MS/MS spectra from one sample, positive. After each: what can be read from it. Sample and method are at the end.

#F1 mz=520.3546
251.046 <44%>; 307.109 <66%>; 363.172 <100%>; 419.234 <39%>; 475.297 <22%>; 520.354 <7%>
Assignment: Tentatively bis(2,4-ditert-butylphenyl) ethyl phosphate, CCOP(=O)(Oc1ccc(C(C)(C)C)cc1C(C)(C)C)Oc1ccc(C(C)(C)C)cc1C(C)(C)C (C30H47O4P, [M+NH4]+). (p = 0.65). Retention time: 351 s.
Candidates for C30H47O4P [M+NH4]+, with the chance of each: 0.65 bis(2,4-ditert-butylphenyl) ethyl phosphate, CCOP(=O)(Oc1ccc(C(C)(C)C)cc1C(C)(C)C)Oc1ccc(C(C)(C)C)cc1C(C)(C)C; 0.35 none of these
Peak formulas, by exact mass: m/z 251.046 C12H12O4P+; m/z 307.109 C16H20O4P+; m/z 363.172 C20H28O4P+; m/z 419.234 C24H36O4P+; m/z 475.297 C28H44O4P+ loss of C2H7N; m/z 520.354 precursor

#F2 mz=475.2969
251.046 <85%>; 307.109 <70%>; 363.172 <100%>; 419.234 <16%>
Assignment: Tentatively bis(2,4-ditert-butylphenyl) hydrogen phosphate, CC(C)(C)c1ccc(OP(=O)(O)Oc2ccc(C(C)(C)C)cc2C(C)(C)C)c(C(C)(C)C)c1 (C28H43O4P, [M+H]+). Class: Organic phosphoric acids and derivatives. (p = 0.59). Retention time: 351 s.
Candidates for C28H43O4P [M+H]+, with the chance of each: 0.59 bis(2,4-ditert-butylphenyl) hydrogen phosphate, CC(C)(C)c1ccc(OP(=O)(O)Oc2ccc(C(C)(C)C)cc2C(C)(C)C)c(C(C)(C)C)c1; 0.41 none of these
Peak formulas, by exact mass: m/z 251.046 C12H12O4P+; m/z 307.109 C16H20O4P+; m/z 363.172 C20H28O4P+; m/z 419.234 C24H36O4P+ loss of C4H8

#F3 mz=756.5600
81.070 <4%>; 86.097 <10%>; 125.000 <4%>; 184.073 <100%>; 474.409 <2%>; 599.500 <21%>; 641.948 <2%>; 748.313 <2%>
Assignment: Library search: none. Formula candidates: C40H79NNaO10+, score 0.20. Fragments with one fitting formula: 86.097 C5H12N+. Retention time: 352 s.

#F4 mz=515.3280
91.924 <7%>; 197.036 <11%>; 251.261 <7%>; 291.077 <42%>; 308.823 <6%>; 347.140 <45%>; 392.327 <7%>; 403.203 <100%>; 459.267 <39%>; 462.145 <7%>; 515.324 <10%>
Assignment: Likely formula C31H47O4P ([M+H]+, ion C31H48O4P+). (p = 0.82). Retention time: 352 s.
Peak formulas, by exact mass: m/z 197.036 C9H10O3P+; m/z 291.077 C15H16O4P+; m/z 347.140 C19H24O4P+; m/z 403.203 C23H32O4P+; m/z 459.267 C27H40O4P+ loss of C4H8; m/z 515.324 precursor

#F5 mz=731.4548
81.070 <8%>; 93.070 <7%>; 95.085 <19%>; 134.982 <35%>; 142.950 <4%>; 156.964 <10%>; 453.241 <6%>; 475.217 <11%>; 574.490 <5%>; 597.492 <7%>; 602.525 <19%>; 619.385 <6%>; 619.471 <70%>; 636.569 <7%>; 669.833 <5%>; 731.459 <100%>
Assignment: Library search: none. No formula scored well. Fragments with one fitting formula: 95.085 C7H11+, 93.070 C7H9+, 81.070 C6H9+. Retention time: 359 s.

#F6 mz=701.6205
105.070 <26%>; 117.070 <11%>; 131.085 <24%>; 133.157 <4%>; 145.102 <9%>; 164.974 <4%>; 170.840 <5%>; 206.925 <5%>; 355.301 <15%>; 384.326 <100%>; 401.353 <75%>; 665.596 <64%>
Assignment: Tentatively CCCCCCC(O)CCCCCCCCCCC(=O)NCc1cccc(CNC(=O)CCCCCCCCCCC(O)CCCCCC)c1 or a related isomer (C44H80N2O4, [M+H]+). Class: Fatty Acyls. (p = 0.52). Retention time: 361 s.
Candidates for C44H80N2O4 [M+H]+, with the chance of each: 0.52 CCCCCCC(O)CCCCCCCCCCC(=O)NCc1cccc(CNC(=O)CCCCCCCCCCC(O)CCCCCC)c1; 0.48 none of these
Peak formulas, by exact mass: m/z 105.070 C8H9+; m/z 117.070 C9H9+; m/z 131.085 C10H11+; m/z 145.102 C11H13+; m/z 355.301 C25H39O+; m/z 384.326 C26H42NO+; m/z 401.353 C26H45N2O+; m/z 665.596 C44H77N2O2+ loss of 2 H2O

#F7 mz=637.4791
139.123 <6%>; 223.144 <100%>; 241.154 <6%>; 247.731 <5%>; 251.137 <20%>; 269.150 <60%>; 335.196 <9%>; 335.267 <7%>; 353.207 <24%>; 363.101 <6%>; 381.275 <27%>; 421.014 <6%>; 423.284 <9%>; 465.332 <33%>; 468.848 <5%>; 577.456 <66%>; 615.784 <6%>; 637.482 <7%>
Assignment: Likely formula C36H64N2O7 ([M+H]+, ion C36H65N2O7+). This ion alone may not settle the call. (p = 0.81). Retention time: 362 s.
Peak formulas, by exact mass: m/z 139.123 C8H15N2+; m/z 223.144 C12H19N2O2+; m/z 241.154 C12H21N2O3+; m/z 269.150 C13H21N2O4+; m/z 335.196 C18H27N2O4+; m/z 353.207 C18H29N2O5+; m/z 381.275 C21H37N2O4+; m/z 423.284 C23H39N2O5+; m/z 465.332 C26H45N2O5+; m/z 577.456 C34H61N2O5+ loss of C2H4O2; m/z 637.482 precursor

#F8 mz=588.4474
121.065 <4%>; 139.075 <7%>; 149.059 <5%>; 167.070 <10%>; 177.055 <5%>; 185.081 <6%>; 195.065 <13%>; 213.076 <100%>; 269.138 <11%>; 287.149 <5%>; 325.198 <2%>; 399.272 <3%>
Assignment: Likely formula C32H58O8 ([M+NH4]+, ion C32H62NO8+). Class: Carboxylic acids and derivatives. (p = 0.88). Retention time: 363 s.
Candidates for C32H58O8 [M+NH4]+, with the chance of each: 0.27 tris(2-ethylhexyl) 2-acetyloxypropane-1,2,3-tricarboxylate, CCCCC(CC)COC(=O)CC(CC(=O)OCC(CC)CCCC)(OC(C)=O)C(=O)OCC(CC)CCCC; 0.73 none of these
Peak formulas, by exact mass: m/z 121.065 C8H9O+; m/z 139.075 C8H11O2+; m/z 149.059 C9H9O2+; m/z 167.070 C9H11O3+; m/z 177.055 C10H9O3+; m/z 185.081 C9H13O4+; m/z 195.065 C10H11O4+; m/z 213.076 C10H13O5+; m/z 269.138 C14H21O5+; m/z 287.149 C14H23O6+

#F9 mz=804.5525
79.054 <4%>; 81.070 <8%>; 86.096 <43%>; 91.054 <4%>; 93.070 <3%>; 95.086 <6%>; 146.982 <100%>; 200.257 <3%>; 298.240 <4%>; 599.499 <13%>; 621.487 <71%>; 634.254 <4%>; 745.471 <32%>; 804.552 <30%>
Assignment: Tentatively the lipid PC 36:4 (C44H80NO8P, [M+Na]+). (p = 0.58). Retention time: 366 s.
Peak formulas, by exact mass: m/z 81.070 C6H9+; m/z 86.096 C5H12N+; m/z 95.086 C7H11+; m/z 146.982 C2H5NaO4P+; m/z 599.499 C37H68NaO4+; m/z 804.552 precursor

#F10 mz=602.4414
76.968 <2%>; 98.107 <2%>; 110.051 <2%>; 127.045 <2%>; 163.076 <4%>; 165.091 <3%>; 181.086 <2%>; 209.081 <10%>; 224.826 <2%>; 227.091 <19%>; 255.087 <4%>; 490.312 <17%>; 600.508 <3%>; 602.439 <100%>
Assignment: Best ion formula, uncertain: C34H61NNaO6+. A better scan would help confirm this. (p = 0.71). Retention time: 368 s.
Peak formulas, by exact mass: m/z 163.076 C10H11O2+; m/z 165.091 C10H13O2+; m/z 181.086 C10H13O3+; m/z 209.081 C11H13O4+; m/z 227.091 C11H15O5+; m/z 255.087 C12H15O6+; m/z 490.312 C26H45NNaO6+; m/z 602.439 precursor

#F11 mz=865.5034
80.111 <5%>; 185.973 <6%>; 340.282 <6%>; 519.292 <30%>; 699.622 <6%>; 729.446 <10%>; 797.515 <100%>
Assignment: Tentatively Spiramycin, COC1C(O)CC(=O)OC(C)CC=CC=CC(OC2CCC(N(C)C)C(C)O2)C(C)CC(CC=O)C1OC1OC(C)C(OC2CC(C)(O)C(O)C(C)O2)C(N(C)C)C1O (C43H74N2O14, [M+Na]+). (p = 0.52). Retention time: 369 s.
Peak formulas, by exact mass: m/z 340.282 C18H39NNaO3+

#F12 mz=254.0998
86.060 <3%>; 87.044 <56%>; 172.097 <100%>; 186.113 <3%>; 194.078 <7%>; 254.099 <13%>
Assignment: Tentatively 2-[acetyl(2-acetyloxyethyl)amino]ethyl acetate, CC(=O)OCCN(CCOC(C)=O)C(C)=O (C10H17NO5, [M+Na]+). Class: Carboxylic acids and derivatives. (p = 0.65). Retention time: 370 s.
Candidates for C10H17NO5 [M+Na]+, with the chance of each: 0.65 2-[acetyl(2-acetyloxyethyl)amino]ethyl acetate, CC(=O)OCCN(CCOC(C)=O)C(C)=O; 0.35 none of these
Peak formulas, by exact mass: m/z 87.044 C4H7O2+; m/z 172.097 C8H14NO3+ loss of C2H3NaO2; m/z 194.078 C8H13NNaO3+ loss of C2H4O2; m/z 254.099 precursor

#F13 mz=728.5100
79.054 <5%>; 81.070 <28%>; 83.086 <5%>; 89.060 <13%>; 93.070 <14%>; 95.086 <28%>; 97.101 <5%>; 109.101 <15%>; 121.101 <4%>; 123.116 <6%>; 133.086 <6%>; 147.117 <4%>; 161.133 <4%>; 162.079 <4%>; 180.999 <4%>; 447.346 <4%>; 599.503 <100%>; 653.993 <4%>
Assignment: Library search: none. Formula candidates: C43H70NO8+, score 0.57. The first would be C43H69NO8 as [M+H]+. Under C43H70NO8+: peaks explained: 599.503 C39H67O4+, 447.346 C28H47O4+, 161.133 C12H17+, 147.117 C11H15+, 123.116 C9H15+, 121.101 C9H13+, 109.101 C8H13+, 97.101 C7H13+, 95.086 C7H11+, 93.070 C7H9+, 83.086 C6H11+, 81.070 C6H9+, 79.054 C6H7+. Retention time: 371 s.

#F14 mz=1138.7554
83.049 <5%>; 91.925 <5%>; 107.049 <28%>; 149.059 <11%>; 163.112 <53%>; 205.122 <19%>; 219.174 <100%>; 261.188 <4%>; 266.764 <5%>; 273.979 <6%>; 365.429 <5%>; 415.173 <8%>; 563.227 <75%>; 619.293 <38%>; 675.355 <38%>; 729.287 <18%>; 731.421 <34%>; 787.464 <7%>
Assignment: Best ion formula, uncertain: C69H104NO12+. (p = 0.55). Retention time: 373 s.
Peak formulas, by exact mass: m/z 83.049 C5H7O+; m/z 107.049 C7H7O+; m/z 149.059 C9H9O2+; m/z 163.112 C11H15O+; m/z 205.122 C13H17O2+; m/z 219.174 C15H23O+; m/z 415.173 C23H27O7+; m/z 729.287 C41H45O12+; m/z 787.464 C44H67O12+

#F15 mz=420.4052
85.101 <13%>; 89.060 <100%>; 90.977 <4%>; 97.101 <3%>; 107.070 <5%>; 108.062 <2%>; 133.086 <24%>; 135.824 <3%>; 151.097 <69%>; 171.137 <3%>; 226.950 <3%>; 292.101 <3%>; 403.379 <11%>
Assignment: Tentatively 2-[2-(2-octadecoxyethoxy)ethoxy]ethanol, CCCCCCCCCCCCCCCCCCOCCOCCOCCO or a related isomer (C24H50O4, [M+NH4]+). Class: Organooxygen compounds. (p = 0.65). Retention time: 374 s.
Candidates for C24H50O4 [M+NH4]+, with the chance of each: 0.65 2-[2-(2-octadecoxyethoxy)ethoxy]ethanol, CCCCCCCCCCCCCCCCCCOCCOCCOCCO; 0.03 CC(C)CCCCCCCCCCCCCCCOCCOCCOCCO (in silico); 0.32 none of these
Peak formulas, by exact mass: m/z 85.101 C6H13+; m/z 107.070 C4H11O3+; m/z 151.097 C6H15O4+; m/z 403.379 C24H51O4+ loss of NH3

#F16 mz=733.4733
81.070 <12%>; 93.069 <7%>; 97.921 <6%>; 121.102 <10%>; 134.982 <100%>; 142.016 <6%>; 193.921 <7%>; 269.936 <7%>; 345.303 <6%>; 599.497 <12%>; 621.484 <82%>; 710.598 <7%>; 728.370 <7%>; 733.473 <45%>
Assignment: Tentatively CCCCCC=CCC=CCCCCCCCC(=O)OCC(COP(=O)(O)OC)OC(=O)CCCCCCCC=CCC=CCCCCC or a related isomer (C40H71O8P, [M+Na]+). (p = 0.60). Retention time: 387 s.
Candidates for C40H71O8P [M+Na]+, with the chance of each: 0.60 CCCCCC=CCC=CCCCCCCCC(=O)OCC(COP(=O)(O)OC)OC(=O)CCCCCCCC=CCC=CCCCCC; 0.04 CCC=CCC=CCC=CCCCCCCCCCC(=O)OC(COC(=O)CCCCCCCC=CCCCCCC)COP(=O)(O)OC; 0.36 none of these
Peak formulas, by exact mass: m/z 81.070 C6H9+; m/z 93.069 C7H9+; m/z 121.102 C9H13+; m/z 134.982 CH5NaO4P+; m/z 733.473 precursor

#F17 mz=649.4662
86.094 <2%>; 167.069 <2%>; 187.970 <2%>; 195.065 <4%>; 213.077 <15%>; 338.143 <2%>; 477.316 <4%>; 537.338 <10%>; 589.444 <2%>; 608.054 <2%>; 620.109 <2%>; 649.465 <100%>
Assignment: Likely formula C36H66O8 ([M+Na]+, ion C36H66NaO8+). Class: Carboxylic acids and derivatives. (p = 0.89). Retention time: 391 s.
Peak formulas, by exact mass: m/z 167.069 C9H11O3+; m/z 195.065 C10H11O4+; m/z 213.077 C10H13O5+; m/z 477.316 C26H46NaO6+; m/z 537.338 C28H50NaO8+; m/z 589.444 C34H62NaO6+ loss of C2H4O2; m/z 649.465 precursor

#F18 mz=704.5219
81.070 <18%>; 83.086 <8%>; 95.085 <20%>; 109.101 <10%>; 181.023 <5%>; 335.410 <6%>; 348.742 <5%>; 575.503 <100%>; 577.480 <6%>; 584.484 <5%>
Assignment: Tentatively CCCCCC=CCC=CCCCCCCCC(=O)OC(COC(=O)CCCCCCCCCCCCCCC)COP(=O)(O)OC or a related isomer (C38H71O8P, [M+NH4]+). Class: Glycerophospholipids. (p = 0.52). Retention time: 392 s.
Candidates for C38H71O8P [M+NH4]+, with the chance of each: 0.52 CCCCCC=CCC=CCCCCCCCC(=O)OC(COC(=O)CCCCCCCCCCCCCCC)COP(=O)(O)OC; 0.04 CCCCCC=CCC=CCCCCCCCC(=O)OCC(COP(=O)(O)OC)OC(=O)CCCCCCCCCCCCCCC (in silico); 0.03 CCCCCC=CCCCCCCCC(=O)OCC(COP(=O)(O)OC)OC(=O)CCCCCCCC=CCCCCCCCCC; 0.41 none of these
Peak formulas, by exact mass: m/z 81.070 C6H9+; m/z 83.086 C6H11+; m/z 95.085 C7H11+; m/z 109.101 C8H13+; m/z 575.503 C37H67O4+; m/z 577.480 C36H65O5+

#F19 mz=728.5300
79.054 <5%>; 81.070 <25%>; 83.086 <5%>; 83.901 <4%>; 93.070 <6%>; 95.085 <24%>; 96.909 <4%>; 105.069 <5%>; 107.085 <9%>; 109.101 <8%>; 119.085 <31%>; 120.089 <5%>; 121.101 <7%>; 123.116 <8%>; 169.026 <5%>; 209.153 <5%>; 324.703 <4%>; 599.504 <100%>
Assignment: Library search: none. Formula candidates: C40H74NO10+, score 0.56; C38H75NNaO10+, score 0.10. Under C40H74NO10+: peaks explained: 599.504 C39H67O4+, 209.153 C13H21O2+, 123.116 C9H15+, 121.101 C9H13+, 119.085 C9H11+, 109.101 C8H13+, 107.085 C8H11+, 105.069 C8H9+, 95.085 C7H11+, 93.070 C7H9+, 83.086 C6H11+, 81.070 C6H9+, 79.054 C6H7+. Retention time: 394 s.

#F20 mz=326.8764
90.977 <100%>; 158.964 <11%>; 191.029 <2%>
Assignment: Likely salt cluster ion: C2H4O4Cl2F3Na3K+. (p = 0.96). Retention time: 399 s.

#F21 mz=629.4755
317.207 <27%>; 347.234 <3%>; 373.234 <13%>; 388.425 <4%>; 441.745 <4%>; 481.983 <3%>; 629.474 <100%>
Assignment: Best ion formula, uncertain: C37H66NaO6+. Retention time: 400 s.
Peak formulas, by exact mass: m/z 317.207 C18H30NaO3+; m/z 373.234 C21H34NaO4+; m/z 629.474 precursor

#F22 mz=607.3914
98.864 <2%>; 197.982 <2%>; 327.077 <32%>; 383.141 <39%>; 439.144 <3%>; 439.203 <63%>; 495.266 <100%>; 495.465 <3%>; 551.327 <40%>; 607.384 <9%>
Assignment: Likely formula C38H55O4P ([M+H]+, ion C38H56O4P+). (p = 0.86). Retention time: 405 s.
Candidates for C38H55O4P [M+H]+, with the chance of each: 0.16 CC(C)(C)c1ccc(OP(=O)(Oc2ccc(C(C)(C)C)cc2C(C)(C)C)Oc2ccc(C(C)(C)C)cc2C(C)(C)C)cc1 (in silico); 0.04 (2-tert-butylphenyl) bis(2,4-ditert-butylphenyl) phosphate, CC(C)(C)c1ccc(OP(=O)(Oc2ccccc2C(C)(C)C)Oc2ccc(C(C)(C)C)cc2C(C)(C)C)c(C(C)(C)C)c1; 0.80 none of these
Peak formulas, by exact mass: m/z 327.077 C18H16O4P+; m/z 383.141 C22H24O4P+; m/z 439.203 C26H32O4P+; m/z 495.266 C30H40O4P+; m/z 551.327 C34H48O4P+ loss of C4H8; m/z 607.384 precursor

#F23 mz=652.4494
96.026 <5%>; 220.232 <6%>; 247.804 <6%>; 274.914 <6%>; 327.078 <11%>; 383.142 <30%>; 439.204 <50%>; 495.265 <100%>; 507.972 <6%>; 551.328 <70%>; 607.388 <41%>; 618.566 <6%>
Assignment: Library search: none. Formula candidates: C40H63NO4P+, score 0.16. Retention time: 405 s.

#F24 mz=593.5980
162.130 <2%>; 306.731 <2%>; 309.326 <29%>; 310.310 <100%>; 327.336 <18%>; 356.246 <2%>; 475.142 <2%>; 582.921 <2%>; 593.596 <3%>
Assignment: [M+H]+ of C38H76N2O2; probably CCCCCCCCCCCCCCCCCC(=O)NCCNC(=O)CCCCCCCCCCCCCCCCC or a near isomer. Class: Fatty Acyls. (p = 0.74). Retention time: 410 s.
Candidates for C38H76N2O2 [M+H]+, with the chance of each: 0.74 CCCCCCCCCCCCCCCCCC(=O)NCCNC(=O)CCCCCCCCCCCCCCCCC; 0.26 none of these
Peak formulas, by exact mass: m/z 309.326 C20H41N2+; m/z 310.310 C20H40NO+; m/z 327.336 C20H43N2O+; m/z 593.596 precursor

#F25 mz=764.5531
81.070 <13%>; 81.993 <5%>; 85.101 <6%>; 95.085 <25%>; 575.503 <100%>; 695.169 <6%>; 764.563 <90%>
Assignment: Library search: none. No formula scored well. Fragments with one fitting formula: 95.085 C7H11+, 85.101 C6H13+, 81.070 C6H9+. Retention time: 413 s.

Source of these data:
Organism or sample type: Zea mays, Bacillus subtilis
Instrument: Q-Exactive
Study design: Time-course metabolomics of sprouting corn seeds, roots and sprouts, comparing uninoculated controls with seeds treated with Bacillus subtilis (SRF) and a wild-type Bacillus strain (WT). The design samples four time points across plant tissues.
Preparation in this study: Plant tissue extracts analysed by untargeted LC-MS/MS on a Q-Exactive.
Material: root
Time: time point T2
Study: Corn Time Laps II
